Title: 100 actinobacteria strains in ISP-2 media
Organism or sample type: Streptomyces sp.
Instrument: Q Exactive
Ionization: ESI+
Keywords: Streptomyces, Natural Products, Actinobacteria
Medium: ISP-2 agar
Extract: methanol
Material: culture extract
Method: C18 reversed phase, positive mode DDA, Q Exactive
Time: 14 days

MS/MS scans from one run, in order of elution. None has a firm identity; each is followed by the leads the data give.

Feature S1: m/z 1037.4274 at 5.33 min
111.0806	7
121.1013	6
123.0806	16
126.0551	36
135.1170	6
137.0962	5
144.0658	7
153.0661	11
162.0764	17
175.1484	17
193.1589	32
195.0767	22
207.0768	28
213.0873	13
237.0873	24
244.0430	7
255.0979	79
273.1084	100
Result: By mass alone: 153.0661 C7H9N2O2+, 144.0658 C6H10NO3+, 135.1170 C10H15+, 126.0551 C6H8NO2+, 123.0806 C8H11O+, 121.1013 C9H13+, 111.0806 C7H11O+.

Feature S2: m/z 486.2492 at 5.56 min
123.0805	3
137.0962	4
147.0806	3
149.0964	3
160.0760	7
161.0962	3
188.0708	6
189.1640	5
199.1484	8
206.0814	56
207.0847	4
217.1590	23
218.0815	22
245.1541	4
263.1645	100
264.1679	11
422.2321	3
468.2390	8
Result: Tentative composition C27H36NO7+. (p = 0.76).
Peaks:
- m/z 468.2390 C27H34NO6+
- m/z 263.1645 C16H23O3+
- m/z 218.0815 C12H12NO3+
- m/z 217.1590 C15H21O+
- m/z 206.0814 C11H12NO3+
- m/z 199.1484 C15H19+
- m/z 189.1640 C14H21+
- m/z 188.0708 C11H10NO2+
- m/z 160.0760 C10H10NO+

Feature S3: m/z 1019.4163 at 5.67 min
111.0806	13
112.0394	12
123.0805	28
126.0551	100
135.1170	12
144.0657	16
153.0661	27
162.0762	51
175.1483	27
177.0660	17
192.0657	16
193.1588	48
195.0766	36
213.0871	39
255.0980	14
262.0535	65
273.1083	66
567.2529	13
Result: By mass alone: 153.0661 C7H9N2O2+, 144.0657 C6H10NO3+, 135.1170 C10H15+, 126.0551 C6H8NO2+, 123.0805 C8H11O+, 112.0394 C5H6NO2+, 111.0806 C7H11O+.

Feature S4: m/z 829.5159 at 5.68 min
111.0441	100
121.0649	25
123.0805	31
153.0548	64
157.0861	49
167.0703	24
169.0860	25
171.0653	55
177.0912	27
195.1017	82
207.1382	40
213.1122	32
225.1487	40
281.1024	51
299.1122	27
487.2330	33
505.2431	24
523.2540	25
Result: By mass alone: 157.0861 C8H13O3+, 153.0548 C8H9O3+, 123.0805 C8H11O+, 121.0649 C8H9O+, 111.0441 C6H7O2+.

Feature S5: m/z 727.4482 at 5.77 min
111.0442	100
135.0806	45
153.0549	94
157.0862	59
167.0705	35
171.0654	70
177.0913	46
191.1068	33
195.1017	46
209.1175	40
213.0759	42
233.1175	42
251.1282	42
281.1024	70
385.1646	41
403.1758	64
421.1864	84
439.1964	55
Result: By mass alone: 157.0862 C8H13O3+, 153.0549 C8H9O3+, 135.0806 C9H11O+, 111.0442 C6H7O2+.

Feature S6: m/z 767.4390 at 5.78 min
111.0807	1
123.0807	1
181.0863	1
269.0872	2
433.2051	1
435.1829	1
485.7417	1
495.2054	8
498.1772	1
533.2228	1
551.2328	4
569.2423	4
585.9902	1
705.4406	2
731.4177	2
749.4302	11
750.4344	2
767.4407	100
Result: Mass differences fit H2O to 749.4302, 2 H2O to 731.4177. By mass alone: 123.0807 C8H11O+, 111.0807 C7H11O+.

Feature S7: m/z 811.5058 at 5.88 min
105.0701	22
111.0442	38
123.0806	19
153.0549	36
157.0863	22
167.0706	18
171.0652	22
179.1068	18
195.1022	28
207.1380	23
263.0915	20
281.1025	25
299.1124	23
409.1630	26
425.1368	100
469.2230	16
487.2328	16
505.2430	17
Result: By mass alone: 157.0863 C8H13O3+, 153.0549 C8H9O3+, 123.0806 C8H11O+, 111.0442 C6H7O2+, 105.0701 C8H9+.

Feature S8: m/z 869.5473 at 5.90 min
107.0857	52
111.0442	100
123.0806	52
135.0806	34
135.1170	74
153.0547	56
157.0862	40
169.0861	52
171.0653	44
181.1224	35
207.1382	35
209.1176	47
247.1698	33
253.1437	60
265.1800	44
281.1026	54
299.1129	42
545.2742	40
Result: By mass alone: 157.0862 C8H13O3+, 153.0547 C8H9O3+, 135.1170 C10H15+, 135.0806 C9H11O+, 123.0806 C8H11O+, 111.0442 C6H7O2+, 107.0857 C8H11+.

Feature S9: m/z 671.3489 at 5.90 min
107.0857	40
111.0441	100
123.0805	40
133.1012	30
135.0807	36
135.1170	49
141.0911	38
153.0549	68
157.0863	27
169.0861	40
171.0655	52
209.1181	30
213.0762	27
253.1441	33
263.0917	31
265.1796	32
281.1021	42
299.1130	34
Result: By mass alone: 157.0863 C8H13O3+, 153.0549 C8H9O3+, 141.0911 C8H13O2+, 135.1170 C10H15+, 135.0807 C9H11O+, 133.1012 C10H13+, 123.0805 C8H11O+, 111.0441 C6H7O2+, 107.0857 C8H11+.

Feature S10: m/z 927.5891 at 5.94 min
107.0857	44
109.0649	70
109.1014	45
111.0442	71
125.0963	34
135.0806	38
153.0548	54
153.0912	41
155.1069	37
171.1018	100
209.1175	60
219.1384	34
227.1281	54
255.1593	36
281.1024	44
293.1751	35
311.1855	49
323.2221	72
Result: By mass alone: 171.1018 C9H15O3+, 155.1069 C9H15O2+, 153.0548 C8H9O3+, 135.0806 C9H11O+, 125.0963 C8H13O+, 111.0442 C6H7O2+, 109.1014 C8H13+, 109.0649 C7H9O+, 107.0857 C8H11+.

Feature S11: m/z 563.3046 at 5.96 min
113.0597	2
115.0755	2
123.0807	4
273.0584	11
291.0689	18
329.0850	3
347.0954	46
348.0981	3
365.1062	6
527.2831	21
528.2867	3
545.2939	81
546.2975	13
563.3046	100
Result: Mass differences fit H2O to 545.2939, 2 H2O to 527.2831.

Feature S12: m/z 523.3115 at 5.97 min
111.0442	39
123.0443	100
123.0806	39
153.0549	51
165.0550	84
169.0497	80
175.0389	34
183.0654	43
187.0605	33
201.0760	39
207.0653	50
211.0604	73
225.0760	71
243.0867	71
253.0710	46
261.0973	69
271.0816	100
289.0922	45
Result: By mass alone: 153.0549 C8H9O3+, 123.0806 C8H11O+, 123.0443 C7H7O2+, 111.0442 C6H7O2+.

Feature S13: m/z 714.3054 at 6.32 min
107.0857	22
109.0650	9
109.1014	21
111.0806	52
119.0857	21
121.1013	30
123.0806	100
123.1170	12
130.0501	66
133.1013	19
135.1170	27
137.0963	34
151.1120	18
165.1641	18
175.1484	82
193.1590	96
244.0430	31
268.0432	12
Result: By mass alone: 165.1641 C12H21+, 151.1120 C10H15O+, 137.0963 C9H13O+, 135.1170 C10H15+, 133.1013 C10H13+, 130.0501 C5H8NO3+, 123.1170 C9H15+, 123.0806 C8H11O+, 121.1013 C9H13+, 119.0857 C9H11+, 111.0806 C7H11O+, 109.1014 C8H13+, 109.0650 C7H9O+, 107.0857 C8H11+.

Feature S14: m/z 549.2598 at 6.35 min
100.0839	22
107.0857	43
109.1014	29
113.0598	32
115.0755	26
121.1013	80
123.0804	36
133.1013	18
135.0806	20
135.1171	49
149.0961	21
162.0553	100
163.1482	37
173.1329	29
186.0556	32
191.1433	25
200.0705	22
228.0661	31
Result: By mass alone: 173.1329 C13H17+, 163.1482 C12H19+, 135.1171 C10H15+, 135.0806 C9H11O+, 133.1013 C10H13+, 121.1013 C9H13+, 115.0755 C6H11O2+, 113.0598 C6H9O2+, 109.1014 C8H13+, 107.0857 C8H11+. Formula candidates: C31H37N2O7+, score 0.13.

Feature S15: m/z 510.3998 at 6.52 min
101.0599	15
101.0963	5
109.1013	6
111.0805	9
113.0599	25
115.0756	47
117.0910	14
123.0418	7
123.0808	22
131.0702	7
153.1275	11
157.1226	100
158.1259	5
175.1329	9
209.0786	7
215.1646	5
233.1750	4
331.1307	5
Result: Formula candidates: C26H56NO8+, score 0.59. If right, neutral C26H52O8, [M+NH4]+. Assuming C26H56NO8+: fragments: 233.1750 C12H25O4+, 215.1646 C12H23O3+, 175.1329 C9H19O3+, 157.1226 C9H17O2+, 153.1275 C10H17O+, 131.0702 C6H11O3+, 123.0808 C8H11O+, 117.0910 C6H13O2+, 115.0756 C6H11O2+, 113.0599 C6H9O2+, 111.0805 C7H11O+, 109.1013 C8H13+, 101.0963 C6H13O+, 101.0599 C5H9O2+.

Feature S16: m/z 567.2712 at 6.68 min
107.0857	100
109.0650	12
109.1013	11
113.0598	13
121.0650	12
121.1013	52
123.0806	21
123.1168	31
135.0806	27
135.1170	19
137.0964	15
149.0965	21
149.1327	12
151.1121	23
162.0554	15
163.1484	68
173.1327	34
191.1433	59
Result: By mass alone: 173.1327 C13H17+, 163.1484 C12H19+, 151.1121 C10H15O+, 149.1327 C11H17+, 149.0965 C10H13O+, 137.0964 C9H13O+, 135.1170 C10H15+, 135.0806 C9H11O+, 123.1168 C9H15+, 123.0806 C8H11O+, 121.1013 C9H13+, 121.0650 C8H9O+, 113.0598 C6H9O2+, 109.1013 C8H13+, 109.0650 C7H9O+, 107.0857 C8H11+. Formula candidates: C31H39N2O8+, score 0.21.

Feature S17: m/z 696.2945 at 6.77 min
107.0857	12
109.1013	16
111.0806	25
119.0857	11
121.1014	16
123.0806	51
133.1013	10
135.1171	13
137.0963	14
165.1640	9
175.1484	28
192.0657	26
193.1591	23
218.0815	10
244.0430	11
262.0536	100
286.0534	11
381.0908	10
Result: By mass alone: 165.1640 C12H21+, 137.0963 C9H13O+, 135.1171 C10H15+, 133.1013 C10H13+, 123.0806 C8H11O+, 121.1014 C9H13+, 119.0857 C9H11+, 111.0806 C7H11O+, 109.1013 C8H13+, 107.0857 C8H11+.

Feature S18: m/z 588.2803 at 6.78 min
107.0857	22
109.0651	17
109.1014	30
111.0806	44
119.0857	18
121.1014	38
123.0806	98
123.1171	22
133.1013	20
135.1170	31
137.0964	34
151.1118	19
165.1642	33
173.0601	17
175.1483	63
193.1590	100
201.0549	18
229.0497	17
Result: Formula candidates: C31H42NO10+, score 0.66. Assuming C31H42NO10+: assigned ions: 229.0497 C13H9O4+, 201.0549 C12H9O3+, 193.1590 C13H21O+, 175.1483 C13H19+, 173.0601 C11H9O2+, 165.1642 C12H21+, 151.1118 C10H15O+, 137.0964 C9H13O+, 135.1170 C10H15+, 133.1013 C10H13+, 123.1171 C9H15+, 123.0806 C8H11O+, 121.1014 C9H13+, 119.0857 C9H11+, 111.0806 C7H11O+, 109.1014 C8H13+, 109.0651 C7H9O+, 107.0857 C8H11+.

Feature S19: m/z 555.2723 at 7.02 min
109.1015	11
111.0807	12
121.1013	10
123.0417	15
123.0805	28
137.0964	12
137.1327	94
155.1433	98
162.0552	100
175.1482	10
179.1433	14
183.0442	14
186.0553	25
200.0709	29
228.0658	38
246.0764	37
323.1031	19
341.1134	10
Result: By mass alone: 155.1433 C10H19O+, 137.1327 C10H17+, 137.0964 C9H13O+, 123.0805 C8H11O+, 121.1013 C9H13+, 111.0807 C7H11O+, 109.1015 C8H13+.

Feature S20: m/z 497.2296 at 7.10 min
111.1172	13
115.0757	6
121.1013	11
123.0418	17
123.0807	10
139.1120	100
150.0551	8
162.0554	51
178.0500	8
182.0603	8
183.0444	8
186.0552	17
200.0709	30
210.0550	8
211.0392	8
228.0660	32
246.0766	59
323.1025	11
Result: [M+H]+ of C27H32N2O7, probably CCCCC(C)C=CC(=O)NC1=CC(O)(C=CC=CC=CC(=O)NC2=C(O)CCC2=O)C2OC2C1=O. (p = 0.70).
Peaks:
- m/z 323.1025 C18H15N2O4+
- m/z 246.0766 C13H12NO4+
- m/z 228.0660 C13H10NO3+
- m/z 211.0392 C13H7O3+
- m/z 210.0550 C13H8NO2+
- m/z 200.0709 C12H10NO2+
- m/z 186.0552 C11H8NO2+
- m/z 183.0444 C12H7O2+
- m/z 182.0603 C12H8NO+
- m/z 178.0500 C9H8NO3+
- m/z 162.0554 C9H8NO2+
- m/z 150.0551 C8H8NO2+
- m/z 139.1120 C9H15O+ (piece *C(=O)C=CC(C)CCCC)
- m/z 123.0807 C8H11O+
- m/z 121.1013 C9H13+
- m/z 115.0757 C6H11O2+
- m/z 111.1172 C8H15+ (piece *C=CC(C)CCCC)
Possible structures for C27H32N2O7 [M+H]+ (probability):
- 0.70 CCCCC(C)C=CC(=O)NC1=CC(O)(C=CC=CC=CC(=O)NC2=C(O)CCC2=O)C2OC2C1=O
- 0.30 none of these

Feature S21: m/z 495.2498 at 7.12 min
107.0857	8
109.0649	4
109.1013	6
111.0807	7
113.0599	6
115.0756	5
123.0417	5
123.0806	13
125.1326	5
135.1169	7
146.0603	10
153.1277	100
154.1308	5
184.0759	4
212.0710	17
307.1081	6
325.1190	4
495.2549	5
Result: Tentative composition C28H35N2O6+. (p = 0.54).
Peaks:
- m/z 495.2549 C28H35N2O6+ (precursor)
- m/z 307.1081 C18H15N2O3+
- m/z 212.0710 C13H10NO2+
- m/z 184.0759 C12H10NO+
- m/z 153.1277 C10H17O+
- m/z 146.0603 C9H8NO+
- m/z 135.1169 C10H15+
- m/z 125.1326 C9H17+
- m/z 123.0806 C8H11O+
- m/z 115.0756 C6H11O2+
- m/z 113.0599 C6H9O2+
- m/z 111.0807 C7H11O+
- m/z 109.1013 C8H13+
- m/z 107.0857 C8H11+

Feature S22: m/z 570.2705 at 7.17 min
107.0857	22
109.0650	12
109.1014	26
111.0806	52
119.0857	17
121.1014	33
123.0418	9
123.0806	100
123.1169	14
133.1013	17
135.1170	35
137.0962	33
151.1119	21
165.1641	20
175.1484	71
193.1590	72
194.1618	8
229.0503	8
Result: Formula candidates: C31H40NO9+, score 0.63. Assuming C31H40NO9+: assigned ions: 229.0503 C13H9O4+, 193.1590 C13H21O+, 175.1484 C13H19+, 165.1641 C12H21+, 151.1119 C10H15O+, 137.0962 C9H13O+, 135.1170 C10H15+, 133.1013 C10H13+, 123.1169 C9H15+, 123.0806 C8H11O+, 121.1014 C9H13+, 119.0857 C9H11+, 111.0806 C7H11O+, 109.1014 C8H13+, 109.0650 C7H9O+, 107.0857 C8H11+.

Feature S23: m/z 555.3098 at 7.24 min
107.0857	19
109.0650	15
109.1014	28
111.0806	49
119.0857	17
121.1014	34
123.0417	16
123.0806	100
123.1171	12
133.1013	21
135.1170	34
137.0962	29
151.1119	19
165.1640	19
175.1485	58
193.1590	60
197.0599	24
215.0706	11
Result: Formula candidates: C36H43O5+, score 0.60; C28H47N2O7S+, score 0.11. Assuming C36H43O5+: main product ions: 215.0706 C13H11O3+, 197.0599 C13H9O2+, 193.1590 C13H21O+, 175.1485 C13H19+, 165.1640 C12H21+, 151.1119 C10H15O+, 137.0962 C9H13O+, 135.1170 C10H15+, 133.1013 C10H13+, 123.1171 C9H15+, 123.0806 C8H11O+, 121.1014 C9H13+, 119.0857 C9H11+, 111.0806 C7H11O+, 109.1014 C8H13+, 109.0650 C7H9O+, 107.0857 C8H11+.

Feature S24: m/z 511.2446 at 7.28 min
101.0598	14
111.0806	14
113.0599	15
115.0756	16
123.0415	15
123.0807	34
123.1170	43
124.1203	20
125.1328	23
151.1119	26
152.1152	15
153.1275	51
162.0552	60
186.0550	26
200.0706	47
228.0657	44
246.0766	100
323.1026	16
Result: Tentative composition C28H35N2O7+. (p = 0.57).
Peaks:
- m/z 323.1026 C18H15N2O4+
- m/z 246.0766 C13H12NO4+
- m/z 228.0657 C13H10NO3+
- m/z 200.0706 C12H10NO2+
- m/z 186.0550 C11H8NO2+
- m/z 162.0552 C9H8NO2+
- m/z 153.1275 C10H17O+
- m/z 151.1119 C10H15O+
- m/z 125.1328 C9H17+
- m/z 123.1170 C9H15+
- m/z 123.0807 C8H11O+
- m/z 115.0756 C6H11O2+
- m/z 113.0599 C6H9O2+
- m/z 111.0806 C7H11O+
- m/z 101.0598 C5H9O2+
Possible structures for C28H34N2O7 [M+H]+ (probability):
- 0.19 Manumycin B, CCCCC(C)C=C(C)C(=O)NC1=CC(O)(C=CC=CC=CC(=O)NC2=C(O)CCC2=O)C2OC2C1=O
- 0.81 none of these

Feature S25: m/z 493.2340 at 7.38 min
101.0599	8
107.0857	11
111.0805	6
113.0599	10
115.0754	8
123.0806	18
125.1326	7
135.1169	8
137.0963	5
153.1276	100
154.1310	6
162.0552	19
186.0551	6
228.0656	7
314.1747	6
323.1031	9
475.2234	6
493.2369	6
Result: Formula candidates: C28H33N2O6+, score 0.54. If right, neutral C28H32N2O6, [M+H]+. Assuming C28H33N2O6+: fragment formulas: 475.2234 C28H31N2O5+, 323.1031 C18H15N2O4+, 314.1747 C19H24NO3+, 228.0656 C13H10NO3+, 186.0551 C11H8NO2+, 162.0552 C9H8NO2+, 153.1276 C10H17O+, 137.0963 C9H13O+, 135.1169 C10H15+, 125.1326 C9H17+, 123.0806 C8H11O+, 115.0754 C6H11O2+, 113.0599 C6H9O2+, 111.0805 C7H11O+, 107.0857 C8H11+, 101.0599 C5H9O2+.
